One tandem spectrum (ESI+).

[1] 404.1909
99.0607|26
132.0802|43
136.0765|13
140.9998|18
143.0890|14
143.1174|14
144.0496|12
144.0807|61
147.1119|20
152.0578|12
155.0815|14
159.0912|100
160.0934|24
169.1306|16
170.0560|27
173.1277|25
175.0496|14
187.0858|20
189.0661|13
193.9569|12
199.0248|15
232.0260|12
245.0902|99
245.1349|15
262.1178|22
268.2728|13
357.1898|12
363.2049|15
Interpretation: Best ion formula, uncertain: C19H26N5O5+. Elutes at 82 s.
Assigned peaks: 132.0802 = C9H10N+; 136.0765 = C8H10NO+; 143.1174 = C7H15N2O+; 144.0807 = C10H10N+; 147.1119 = C6H15N2O2+; 155.0815 = C7H11N2O2+; 159.0912 = C10H11N2+; 170.0560 = C6H8N3O3+; 173.1277 = C8H17N2O2+; 175.0496 = C9H7N2O2+; 187.0858 = C11H11N2O+; 189.0661 = C10H9N2O2+; 262.1178 = C13H16N3O3+
Candidates for C19H25N5O5 [M+H]+, with the chance of each: CC(NC(=O)C(CCC(N)=O)NC(=O)C(N)Cc1c[nH]c2ccccc12)C(=O)O: 4%; CC(NC(=O)C(N)Cc1c[nH]c2ccccc12)C(=O)NC(CCC(N)=O)C(=O)O: 4%; CC(NC(=O)C(N)Cc1c[nH]c2ccccc12)C(=O)NC(C)C(=O)NCC(=O)O (in silico): 4%; other: 88%

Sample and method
Organism: Homo sapiens
Mass spectrometer: maXis
Material: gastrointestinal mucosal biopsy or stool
Method: aqueous extract, maXis
Study: Human dataset
Keywords: Human, Gastrointestinal tract
